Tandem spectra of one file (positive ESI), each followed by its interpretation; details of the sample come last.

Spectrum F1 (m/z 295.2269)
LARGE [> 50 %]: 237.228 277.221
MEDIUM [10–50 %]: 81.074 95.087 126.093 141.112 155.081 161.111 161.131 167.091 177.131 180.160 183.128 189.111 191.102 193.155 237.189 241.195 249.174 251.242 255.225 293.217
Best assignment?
Ion formula probably C18H31O3+. Some main peaks are unassigned, so the spectrum may be mixed. RT = 433 s

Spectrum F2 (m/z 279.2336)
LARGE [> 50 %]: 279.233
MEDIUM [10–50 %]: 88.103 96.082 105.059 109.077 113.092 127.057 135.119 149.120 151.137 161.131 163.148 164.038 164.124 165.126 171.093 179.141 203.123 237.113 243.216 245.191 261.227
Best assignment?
Ion formula probably C18H31O2+. A better scan would help confirm this. RT = 461 s

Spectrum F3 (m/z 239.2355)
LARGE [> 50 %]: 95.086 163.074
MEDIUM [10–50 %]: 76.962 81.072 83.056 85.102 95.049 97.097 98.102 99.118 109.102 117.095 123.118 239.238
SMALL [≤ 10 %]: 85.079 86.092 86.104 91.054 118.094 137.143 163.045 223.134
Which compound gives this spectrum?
C16H31O+; most likely C16H32O2 as [M+H-H2O]+. No structure assigned. A better scan would help confirm this. RT = 454 s.
Candidates for C16H32O2 [M+H-H2O]+, with the chance of each: Palmitic acid, CCCCCCCCCCCCCCCC(=O)O 0.26; 2,3-dimethyltetradecanoic acid, CCCCCCCCCCCC(C)C(C)C(=O)O 0.06; 3,5-dimethyl-tetradecanoic acid, CCCCCCCCCC(C)CC(C)CC(=O)O 0.03; other 0.65
Fragment ions: 239.238 C16H31O+ (precursor); 123.118 C9H15+ (loss of C7H16O); 109.102 C8H13+ (loss of C8H18O); 99.118 C7H15+ (loss of C9H16O); 95.086 C7H11+ (loss of C9H20O); 85.102 C6H13+ (loss of C10H18O)

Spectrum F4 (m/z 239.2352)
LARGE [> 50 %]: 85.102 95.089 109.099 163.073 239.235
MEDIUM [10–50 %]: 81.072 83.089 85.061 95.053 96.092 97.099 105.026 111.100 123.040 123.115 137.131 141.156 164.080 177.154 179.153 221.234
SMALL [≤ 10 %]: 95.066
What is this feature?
Composition C16H31O+; not identified further. A better scan would help confirm this. Some main peaks are unassigned, so the spectrum may be mixed. RT = 458 s

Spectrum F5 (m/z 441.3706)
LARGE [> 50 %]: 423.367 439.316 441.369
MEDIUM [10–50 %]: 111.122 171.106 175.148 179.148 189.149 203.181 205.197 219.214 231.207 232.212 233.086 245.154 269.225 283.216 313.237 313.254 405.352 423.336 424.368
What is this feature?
Ion formula probably C30H49O2+. Some main peaks are unassigned, so the spectrum may be mixed. RT = 456 s

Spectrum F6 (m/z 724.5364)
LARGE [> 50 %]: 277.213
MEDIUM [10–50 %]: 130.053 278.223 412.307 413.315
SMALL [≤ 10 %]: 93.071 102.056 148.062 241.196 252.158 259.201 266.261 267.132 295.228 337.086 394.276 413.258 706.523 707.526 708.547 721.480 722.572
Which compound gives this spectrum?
By mass alone: 102.056 C4H8NO2+, 93.071 C7H9+. RT = 450 s

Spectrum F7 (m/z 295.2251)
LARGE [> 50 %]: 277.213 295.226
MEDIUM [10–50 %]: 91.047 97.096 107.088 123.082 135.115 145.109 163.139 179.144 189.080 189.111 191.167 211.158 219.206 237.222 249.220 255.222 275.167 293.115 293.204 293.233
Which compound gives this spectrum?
Composition C18H31O3+; not identified further. Some main peaks are unassigned, so the spectrum may be mixed. RT = 432 s

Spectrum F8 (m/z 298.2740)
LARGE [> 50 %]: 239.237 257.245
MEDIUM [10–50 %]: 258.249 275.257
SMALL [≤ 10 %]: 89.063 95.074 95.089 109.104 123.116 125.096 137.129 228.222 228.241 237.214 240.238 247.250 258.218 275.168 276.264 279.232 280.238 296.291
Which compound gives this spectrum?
Composition C18H36NO2+; not identified further. A better scan would help confirm this. RT = 457 s

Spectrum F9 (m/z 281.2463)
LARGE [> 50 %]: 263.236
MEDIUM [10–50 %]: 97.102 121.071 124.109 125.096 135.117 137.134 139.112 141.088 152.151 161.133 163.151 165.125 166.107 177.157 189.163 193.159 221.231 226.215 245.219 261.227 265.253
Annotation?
Composition C18H33O2+; not identified further. Some main peaks are unassigned, so the spectrum may be mixed. RT = 451 s

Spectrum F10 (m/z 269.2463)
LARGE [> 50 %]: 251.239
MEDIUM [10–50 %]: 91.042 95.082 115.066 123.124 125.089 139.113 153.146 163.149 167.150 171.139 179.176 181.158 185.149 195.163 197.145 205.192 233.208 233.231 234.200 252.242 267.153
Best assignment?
Composition C17H33O2+; not identified further. Some main peaks are unassigned, so the spectrum may be mixed. RT = 448 s

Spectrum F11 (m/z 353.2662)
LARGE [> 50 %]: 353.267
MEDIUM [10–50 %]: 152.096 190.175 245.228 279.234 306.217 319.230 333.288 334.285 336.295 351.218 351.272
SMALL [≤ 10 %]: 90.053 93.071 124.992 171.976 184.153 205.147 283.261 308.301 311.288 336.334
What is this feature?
Composition C19H38NaO4+; not identified further. Another ion of the same compound would help confirm this. RT = 432 s

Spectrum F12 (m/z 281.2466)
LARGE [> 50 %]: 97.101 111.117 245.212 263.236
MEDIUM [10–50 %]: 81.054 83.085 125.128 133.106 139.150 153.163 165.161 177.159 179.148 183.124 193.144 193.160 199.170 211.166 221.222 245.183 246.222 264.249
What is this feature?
Mass differences fit H2O to 263.236. By mass alone: 153.163 C11H21+, 111.117 C8H15+, 97.101 C7H13+, 83.085 C6H11+. RT = 449 s

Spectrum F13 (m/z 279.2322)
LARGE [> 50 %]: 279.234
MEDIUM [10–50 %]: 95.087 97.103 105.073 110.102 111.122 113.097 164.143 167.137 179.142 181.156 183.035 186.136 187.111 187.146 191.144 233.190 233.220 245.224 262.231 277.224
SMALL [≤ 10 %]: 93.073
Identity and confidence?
Ion formula probably C18H31O2+. A better scan would help confirm this. RT = 465 s

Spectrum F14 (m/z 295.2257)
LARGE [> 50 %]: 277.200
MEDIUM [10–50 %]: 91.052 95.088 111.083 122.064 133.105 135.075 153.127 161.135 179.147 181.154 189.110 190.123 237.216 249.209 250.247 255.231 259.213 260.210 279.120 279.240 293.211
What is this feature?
Composition C18H31O3+; not identified further. A better scan would help confirm this. Some main peaks are unassigned, so the spectrum may be mixed. RT = 435 s

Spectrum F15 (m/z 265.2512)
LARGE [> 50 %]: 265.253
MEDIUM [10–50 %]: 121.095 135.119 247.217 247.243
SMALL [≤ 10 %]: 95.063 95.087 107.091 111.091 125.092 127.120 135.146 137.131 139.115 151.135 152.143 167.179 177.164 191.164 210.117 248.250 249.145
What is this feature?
Ion formula probably C18H33O+. RT = 466 s

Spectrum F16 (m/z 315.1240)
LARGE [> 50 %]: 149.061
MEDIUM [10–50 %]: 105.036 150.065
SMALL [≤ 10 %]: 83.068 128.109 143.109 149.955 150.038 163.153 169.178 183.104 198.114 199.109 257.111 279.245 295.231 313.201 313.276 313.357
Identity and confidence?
Likely Diethylene glycol dibenzoate, O=C(OCCOCCOC(=O)c1ccccc1)c1ccccc1 (C18H18O5, [M+H]+). A better scan would help confirm this. RT = 462 s.
Candidates for C18H18O5 [M+H]+, with the chance of each: Diethylene glycol dibenzoate, O=C(OCCOCCOC(=O)c1ccccc1)c1ccccc1 0.85; other 0.15
Fragment ions: 149.061 C9H9O2+ (piece *CCOC(=O)c1ccccc1)

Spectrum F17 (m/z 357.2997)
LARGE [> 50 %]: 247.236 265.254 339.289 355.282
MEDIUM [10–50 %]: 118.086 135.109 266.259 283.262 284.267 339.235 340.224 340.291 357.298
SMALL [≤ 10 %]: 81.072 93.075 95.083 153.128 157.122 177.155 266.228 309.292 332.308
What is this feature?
C21H41O4+; most likely C21H40O4 as [M+H]+. No structure assigned. RT = 442 s.
Fragment ions: 357.298 C21H41O4+ (precursor); 339.289 C21H39O3+ (loss of H2O); 283.262 C18H35O2+ (loss of C3H6O2); 265.254 C18H33O+ (loss of C3H8O3); 157.122 C9H17O2+; 153.128 C10H17O+; 81.072 C6H9+

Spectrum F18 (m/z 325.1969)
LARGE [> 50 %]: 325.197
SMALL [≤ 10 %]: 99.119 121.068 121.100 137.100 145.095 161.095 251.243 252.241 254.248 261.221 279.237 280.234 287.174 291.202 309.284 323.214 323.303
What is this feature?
Ion formula probably C16H30NaO5+. Another ion of the same compound would help confirm this. RT = 452 s

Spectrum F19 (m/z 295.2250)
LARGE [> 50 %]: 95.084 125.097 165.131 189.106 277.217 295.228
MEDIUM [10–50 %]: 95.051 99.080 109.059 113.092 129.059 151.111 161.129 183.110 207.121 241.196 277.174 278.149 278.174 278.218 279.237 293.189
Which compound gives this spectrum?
Ion formula probably C18H31O3+. Some main peaks are unassigned, so the spectrum may be mixed. RT = 436 s

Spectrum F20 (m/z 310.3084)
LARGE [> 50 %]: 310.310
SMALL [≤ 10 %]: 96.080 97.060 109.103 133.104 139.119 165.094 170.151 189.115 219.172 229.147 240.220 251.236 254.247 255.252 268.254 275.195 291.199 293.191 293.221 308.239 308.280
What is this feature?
Mass differences fit C4H8 to 254.247, C3H9N to 251.236. By mass alone: 109.103 C8H13+. RT = 452 s

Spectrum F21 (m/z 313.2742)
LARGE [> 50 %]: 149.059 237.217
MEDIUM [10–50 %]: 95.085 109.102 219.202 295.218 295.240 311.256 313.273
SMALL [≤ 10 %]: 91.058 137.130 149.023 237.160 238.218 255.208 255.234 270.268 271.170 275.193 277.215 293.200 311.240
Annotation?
Ion formula probably C19H37O3+. RT = 445 s

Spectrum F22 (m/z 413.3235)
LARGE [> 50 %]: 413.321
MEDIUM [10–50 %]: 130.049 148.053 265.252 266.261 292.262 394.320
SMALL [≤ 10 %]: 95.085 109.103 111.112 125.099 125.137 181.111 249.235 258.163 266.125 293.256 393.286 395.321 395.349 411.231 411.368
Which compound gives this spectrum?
Ion formula probably C22H46NaO5+. Another ion of the same compound would help confirm this. RT = 443 s

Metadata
Species: Homo sapiens
Instrument: maXis
Extract: 80% methanol
Treatment: decomposition of donor body outdoors
Method: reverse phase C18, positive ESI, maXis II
Material: skin swab
Clinical group: deceased
Title: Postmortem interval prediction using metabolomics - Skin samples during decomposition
